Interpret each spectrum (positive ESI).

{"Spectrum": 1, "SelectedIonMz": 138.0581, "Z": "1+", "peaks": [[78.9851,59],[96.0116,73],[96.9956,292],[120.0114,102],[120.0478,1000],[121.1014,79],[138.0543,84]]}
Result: Losses from the precursor: H2O to 120.0478. Candidate ion formulas, none certain: C4H12NO2S+ (52% of fragment height). Top candidate: [M+H]+ of C4H11NO2S. Under C4H12NO2S+: fragments: 120.0478 C4H10NOS+, 96.0116 CH6NO2S+, 78.9851 CH3O2S+. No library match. RT 820 s. Energy setting: 30.

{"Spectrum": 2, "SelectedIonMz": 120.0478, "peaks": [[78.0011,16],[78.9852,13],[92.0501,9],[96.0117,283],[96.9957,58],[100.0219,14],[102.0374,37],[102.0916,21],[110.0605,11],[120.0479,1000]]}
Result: Losses from the precursor: H2O to 102.0374. Formula: undetermined. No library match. RT 826 s. Energy setting: 30.

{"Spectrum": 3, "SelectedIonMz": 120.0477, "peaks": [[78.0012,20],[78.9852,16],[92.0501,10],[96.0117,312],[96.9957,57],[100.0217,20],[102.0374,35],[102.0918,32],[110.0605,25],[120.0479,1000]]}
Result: Losses from the precursor: H2O to 102.0374. Formula: undetermined. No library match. RT 822 s. Energy setting: 30.

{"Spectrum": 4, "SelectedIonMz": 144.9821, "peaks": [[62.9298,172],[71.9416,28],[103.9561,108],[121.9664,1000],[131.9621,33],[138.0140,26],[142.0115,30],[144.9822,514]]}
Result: Likely inorganic or metal-containing ion. Confidence 0.80. RT 820 s. Energy setting: 30.

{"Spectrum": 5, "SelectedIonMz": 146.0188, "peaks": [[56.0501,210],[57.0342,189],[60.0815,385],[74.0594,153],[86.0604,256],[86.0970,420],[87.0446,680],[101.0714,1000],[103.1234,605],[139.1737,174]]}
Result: Formula: undetermined. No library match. The spectrum may be mixed. RT 818 s. Energy setting: 30.

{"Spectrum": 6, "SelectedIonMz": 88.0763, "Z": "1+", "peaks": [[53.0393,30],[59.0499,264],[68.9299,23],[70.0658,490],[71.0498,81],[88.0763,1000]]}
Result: C4H10NO+; most likely C4H9NO as [M+H]+. No structure assigned. Confidence 0.87. RT 821 s. Energy setting: 30.
Possible structures for C4H9NO [M+H]+ (probability): 3-aminobut-3-en-2-ol, C=C(N)C(C)O, p=0.12; 1-aminobut-3-en-1-ol, C=CCC(N)O, p=0.04; 2-methylazetidin-2-ol, CC1(O)CCN1, p=0.04; none of these, p=0.80
Peaks: m/z 53.0393 C4H5+ (H2O + NH3 lost); m/z 59.0499 C3H7O+ (CH3N lost); m/z 70.0658 C4H8N+ (H2O lost); m/z 71.0498 C4H7O+ (NH3 lost); m/z 88.0763 C4H10NO+ (precursor)

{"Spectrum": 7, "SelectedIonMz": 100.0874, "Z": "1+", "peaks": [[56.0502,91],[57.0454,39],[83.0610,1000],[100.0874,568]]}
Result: C4H10N3+; most likely C4H9N3 as [M+H]+. No structure assigned. Confidence 0.80. RT 822 s. Energy setting: 30.
Peaks: m/z 56.0502 C3H6N+ (CH4N2 lost); m/z 83.0610 C4H7N2+ (NH3 lost); m/z 100.0874 C4H10N3+ (precursor)

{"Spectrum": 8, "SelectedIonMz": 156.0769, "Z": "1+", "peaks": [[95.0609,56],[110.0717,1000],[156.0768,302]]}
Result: Likely histidine, NC(Cc1c[nH]cn1)C(=O)O (C6H9N3O2, [M+H]+). Likely class: Carboxylic acids and derivatives. Confidence 0.73. RT 819 s. Energy setting: 30.
Possible structures for C6H9N3O2 [M+H]+ (probability): histidine, NC(Cc1c[nH]cn1)C(=O)O, p=0.73; none of these, p=0.27
Peaks: m/z 95.0609 C5H7N2+ (CH3NO2 lost); m/z 110.0717 C5H8N3+ histidine immonium; m/z 156.0768 C6H10N3O2+ (precursor)

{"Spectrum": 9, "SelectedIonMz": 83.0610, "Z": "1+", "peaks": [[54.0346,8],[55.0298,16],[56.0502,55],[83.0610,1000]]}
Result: Tentative composition C4H7N2+. Confidence 0.83. RT 822 s. Energy setting: 30.
Possible structures for C4H6N2 [M+H]+ (probability): Fomepizole, Cc1cn[nH]c1, p=0.32; 4-methylimidazole, Cc1cnc[nH]1, p=0.12; 1-Methylimidazole, Cn1ccnc1, p=0.04; 2-Methylimidazole, Cc1ncc[nH]1, p=0.04; none of these, p=0.48
Peaks: m/z 54.0346 C3H4N+ (CH3N lost); m/z 55.0298 C2H3N2+ (C2H4 lost); m/z 56.0502 C3H6N+ (HCN lost); m/z 83.0610 C4H7N2+ (precursor)

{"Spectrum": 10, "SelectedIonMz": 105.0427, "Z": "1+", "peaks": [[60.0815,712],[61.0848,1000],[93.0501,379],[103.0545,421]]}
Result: Tentative composition C4H6N2Na+. This ion alone may not settle the call. RT 822 s. Energy setting: 30.

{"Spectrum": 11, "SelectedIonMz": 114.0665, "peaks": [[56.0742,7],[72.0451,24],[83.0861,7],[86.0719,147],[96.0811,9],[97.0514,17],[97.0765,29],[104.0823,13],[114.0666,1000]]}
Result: Tentatively Creatinine, CN1CC(=O)NC1=N or a related isomer (C4H7N3O, [M+H]+). Confidence 0.53. RT 819 s. Energy setting: 30.
Possible structures (probability): Creatinine, CN1CC(=O)NC1=N as [M+H]+, p=0.37; Creatine, CN(CC(=O)O)C(=N)N as [M+H-H2O]+, p=0.07; none of these, p=0.56
Peaks: m/z 72.0451 C3H6NO+ (CH2N2 lost); m/z 86.0719 C3H8N3+ (CO lost); m/z 114.0666 C4H8N3O+ (precursor)

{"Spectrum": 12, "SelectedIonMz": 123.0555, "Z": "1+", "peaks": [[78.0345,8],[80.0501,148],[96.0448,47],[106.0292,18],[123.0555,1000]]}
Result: [M+H]+ of C6H6N2O; best candidate, uncertain: Nicotinamide, NC(=O)c1cccnc1. Likely class: Pyridines and derivatives. Confidence 0.65. RT 824 s. Energy setting: 30.
Possible structures for C6H6N2O [M+H]+ (probability): Nicotinamide, NC(=O)c1cccnc1, p=0.65; none of these, p=0.35
Peaks: m/z 78.0345 C5H4N+ (CH3NO lost); m/z 80.0501 C5H6N+ (HNCO lost); m/z 96.0448 C5H6NO+ (HCN lost); m/z 106.0292 C6H4NO+ (NH3 lost); m/z 123.0555 C6H7N2O+ (precursor)

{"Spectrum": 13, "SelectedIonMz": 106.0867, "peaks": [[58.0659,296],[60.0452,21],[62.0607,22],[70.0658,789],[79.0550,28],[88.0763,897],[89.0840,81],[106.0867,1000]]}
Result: [M+H]+ of C4H11NO2; best candidate, uncertain: Diethanolamine, OCCNCCO. Confidence 0.62. RT 822 s. Energy setting: 30.
Possible structures for C4H11NO2 [M+H]+ (probability): Diethanolamine, OCCNCCO, p=0.62; none of these, p=0.38
Peaks: m/z 58.0659 C3H8N+ (CH4O2 lost); m/z 70.0658 C4H8N+ (2 H2O lost); m/z 88.0763 C4H10NO+ (H2O lost); m/z 106.0867 C4H12NO2+ (precursor)

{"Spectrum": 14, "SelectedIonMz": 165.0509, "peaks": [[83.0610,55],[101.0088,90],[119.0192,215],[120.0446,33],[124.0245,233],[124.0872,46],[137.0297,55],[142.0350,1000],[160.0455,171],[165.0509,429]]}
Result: Probably not a sample metabolite as such: magnesium adduct ion, MgC6H9N2O2+. Confidence 0.94. RT 824 s. Energy setting: 30.

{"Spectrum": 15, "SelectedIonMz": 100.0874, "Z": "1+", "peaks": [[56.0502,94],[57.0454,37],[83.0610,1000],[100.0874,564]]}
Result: C4H10N3+; most likely C4H9N3 as [M+H]+. No structure assigned. Confidence 0.80. RT 825 s. Energy setting: 30.
Peaks: m/z 56.0502 C3H6N+ (CH4N2 lost); m/z 83.0610 C4H7N2+ (NH3 lost); m/z 100.0874 C4H10N3+ (precursor)

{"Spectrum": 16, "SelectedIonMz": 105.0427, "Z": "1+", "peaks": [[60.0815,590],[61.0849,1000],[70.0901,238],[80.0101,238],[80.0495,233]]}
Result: Formula: undetermined. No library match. RT 818 s. Energy setting: 30.

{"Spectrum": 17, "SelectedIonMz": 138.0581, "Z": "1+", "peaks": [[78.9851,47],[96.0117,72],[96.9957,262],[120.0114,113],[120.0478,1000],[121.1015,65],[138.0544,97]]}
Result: Losses from the precursor: H2O to 120.0478. Candidate ion formulas, none certain: C4H12NO2S+ (54% of fragment height). Top candidate: [M+H]+ of C4H11NO2S. Under C4H12NO2S+: fragment formulas: 120.0478 C4H10NOS+, 96.0117 CH6NO2S+, 78.9851 CH3O2S+. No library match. RT 824 s. Energy setting: 30.

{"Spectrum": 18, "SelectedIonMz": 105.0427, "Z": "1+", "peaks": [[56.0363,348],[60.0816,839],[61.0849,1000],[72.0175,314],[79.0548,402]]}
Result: Tentative composition C4H6N2Na+. This ion alone may not settle the call. RT 826 s. Energy setting: 30.

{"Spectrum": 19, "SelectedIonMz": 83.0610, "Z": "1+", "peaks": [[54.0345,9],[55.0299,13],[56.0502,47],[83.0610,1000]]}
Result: Tentative composition C4H7N2+. Likely class: Azoles. Confidence 0.83. RT 826 s. Energy setting: 30.
Possible structures for C4H6N2 [M+H]+ (probability): Fomepizole, Cc1cn[nH]c1, p=0.32; 4-methylimidazole, Cc1cnc[nH]1, p=0.12; 1-Methylimidazole, Cn1ccnc1, p=0.04; 2-Methylimidazole, Cc1ncc[nH]1, p=0.04; none of these, p=0.48
Peaks: m/z 54.0345 C3H4N+ (CH3N lost); m/z 55.0299 C2H3N2+ (C2H4 lost); m/z 56.0502 C3H6N+ (HCN lost); m/z 83.0610 C4H7N2+ (precursor)

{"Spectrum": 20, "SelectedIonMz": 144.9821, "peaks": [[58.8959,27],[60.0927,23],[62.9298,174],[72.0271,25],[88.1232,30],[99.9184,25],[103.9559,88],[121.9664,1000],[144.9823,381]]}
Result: Likely inorganic or metal-containing ion. Confidence 0.80. RT 823 s. Energy setting: 30.

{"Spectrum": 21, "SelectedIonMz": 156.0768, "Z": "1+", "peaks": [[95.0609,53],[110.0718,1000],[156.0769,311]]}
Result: Likely histidine, NC(Cc1c[nH]cn1)C(=O)O (C6H9N3O2, [M+H]+). Confidence 0.73. RT 827 s. Energy setting: 30.
Possible structures for C6H9N3O2 [M+H]+ (probability): histidine, NC(Cc1c[nH]cn1)C(=O)O, p=0.73; none of these, p=0.27
Peaks: m/z 95.0609 C5H7N2+ (CH3NO2 lost); m/z 110.0718 C5H8N3+ histidine immonium; m/z 156.0769 C6H10N3O2+ (precursor)

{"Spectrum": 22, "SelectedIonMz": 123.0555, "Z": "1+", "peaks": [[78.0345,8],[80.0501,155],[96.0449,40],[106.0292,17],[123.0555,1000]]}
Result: [M+H]+ of C6H6N2O; best candidate, uncertain: Nicotinamide, NC(=O)c1cccnc1. Likely class: Pyridines and derivatives. Confidence 0.65. RT 820 s. Energy setting: 30.
Possible structures for C6H6N2O [M+H]+ (probability): Nicotinamide, NC(=O)c1cccnc1, p=0.65; none of these, p=0.35
Peaks: m/z 78.0345 C5H4N+ (CH3NO lost); m/z 80.0501 C5H6N+ (HNCO lost); m/z 96.0449 C5H6NO+ (HCN lost); m/z 106.0292 C6H4NO+ (NH3 lost); m/z 123.0555 C6H7N2O+ (precursor)

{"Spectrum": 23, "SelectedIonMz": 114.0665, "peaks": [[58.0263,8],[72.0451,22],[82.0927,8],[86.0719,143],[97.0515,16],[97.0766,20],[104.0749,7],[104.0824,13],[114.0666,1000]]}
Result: Tentatively Creatinine, CN1CC(=O)NC1=N or a related isomer (C4H7N3O, [M+H]+). Likely class: Carboxylic acids and derivatives. Confidence 0.52. RT 823 s. Energy setting: 30.
Possible structures (probability): Creatinine, CN1CC(=O)NC1=N as [M+H]+, p=0.37; Creatine, CN(CC(=O)O)C(=N)N as [M+H-H2O]+, p=0.07; none of these, p=0.56
Peaks: m/z 72.0451 C3H6NO+ (CH2N2 lost); m/z 86.0719 C3H8N3+ (CO lost); m/z 114.0666 C4H8N3O+ (precursor)

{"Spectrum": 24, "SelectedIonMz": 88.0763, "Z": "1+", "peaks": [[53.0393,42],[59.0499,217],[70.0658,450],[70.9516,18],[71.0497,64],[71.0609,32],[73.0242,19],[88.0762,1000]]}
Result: C4H10NO+; most likely C4H9NO as [M+H]+. No structure assigned. Confidence 0.86. RT 825 s. Energy setting: 30.
Possible structures for C4H9NO [M+H]+ (probability): 3-aminobut-3-en-2-ol, C=C(N)C(C)O, p=0.12; 1-aminobut-3-en-1-ol, C=CCC(N)O, p=0.04; 2-methylazetidin-2-ol, CC1(O)CCN1, p=0.04; none of these, p=0.80
Peaks: m/z 53.0393 C4H5+ (H2O + NH3 lost); m/z 59.0499 C3H7O+ (CH3N lost); m/z 70.0658 C4H8N+ (H2O lost); m/z 71.0497 C4H7O+ (NH3 lost); m/z 88.0762 C4H10NO+ (precursor)

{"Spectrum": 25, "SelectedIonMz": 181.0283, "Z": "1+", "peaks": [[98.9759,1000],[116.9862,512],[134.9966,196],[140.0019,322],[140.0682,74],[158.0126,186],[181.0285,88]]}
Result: Probably not a sample metabolite as such: calcium adduct ion, CaC6H9N2O2+. Confidence 0.89. RT 822 s. Energy setting: 30.

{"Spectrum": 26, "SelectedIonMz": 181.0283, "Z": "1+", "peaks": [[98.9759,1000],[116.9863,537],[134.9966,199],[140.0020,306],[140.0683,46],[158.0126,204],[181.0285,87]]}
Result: Probably not a sample metabolite as such: calcium adduct ion, CaC6H9N2O2+. Confidence 0.89. RT 826 s. Energy setting: 30.

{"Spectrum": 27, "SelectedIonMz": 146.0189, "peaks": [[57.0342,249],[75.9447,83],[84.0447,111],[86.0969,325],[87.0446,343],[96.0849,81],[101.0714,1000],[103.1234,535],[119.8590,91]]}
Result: Formula: undetermined. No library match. The spectrum may be mixed. RT 823 s. Energy setting: 30.

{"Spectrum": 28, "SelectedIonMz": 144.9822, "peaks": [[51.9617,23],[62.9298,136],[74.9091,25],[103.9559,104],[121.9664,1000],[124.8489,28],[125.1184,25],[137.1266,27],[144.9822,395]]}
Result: Likely inorganic or metal-containing ion. Confidence 0.80. RT 827 s. Energy setting: 30.

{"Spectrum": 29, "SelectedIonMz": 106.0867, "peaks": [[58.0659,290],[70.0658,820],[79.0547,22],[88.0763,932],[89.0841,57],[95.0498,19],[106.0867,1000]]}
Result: [M+H]+ of C4H11NO2; best candidate, uncertain: Diethanolamine, OCCNCCO. Confidence 0.62. RT 827 s. Energy setting: 30.
Possible structures for C4H11NO2 [M+H]+ (probability): Diethanolamine, OCCNCCO, p=0.62; none of these, p=0.38
Peaks: m/z 58.0659 C3H8N+ (CH4O2 lost); m/z 70.0658 C4H8N+ (2 H2O lost); m/z 88.0763 C4H10NO+ (H2O lost); m/z 106.0867 C4H12NO2+ (precursor)

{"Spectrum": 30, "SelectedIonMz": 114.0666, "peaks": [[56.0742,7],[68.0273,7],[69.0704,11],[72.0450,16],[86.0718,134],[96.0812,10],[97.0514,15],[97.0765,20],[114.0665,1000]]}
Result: Tentatively Creatinine, CN1CC(=O)NC1=N or a related isomer (C4H7N3O, [M+H]+). Likely class: Carboxylic acids and derivatives. Confidence 0.52. RT 827 s. Energy setting: 30.
Possible structures (probability): Creatinine, CN1CC(=O)NC1=N as [M+H]+, p=0.37; Creatine, CN(CC(=O)O)C(=N)N as [M+H-H2O]+, p=0.07; none of these, p=0.56
Peaks: m/z 72.0450 C3H6NO+ (CH2N2 lost); m/z 86.0718 C3H8N3+ (CO lost); m/z 114.0665 C4H8N3O+ (precursor)

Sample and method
Species: Mus musculus
Mass spectrometer: Thermo Q Exactive HF-X Orbitrap
Genotype: hepatic Pptc7 knockout
Treatment: fasting 18 h
Extract: acetonitrile/methanol/water 4/4/2
Method: HILIC positive mode
Material: Liver
Study: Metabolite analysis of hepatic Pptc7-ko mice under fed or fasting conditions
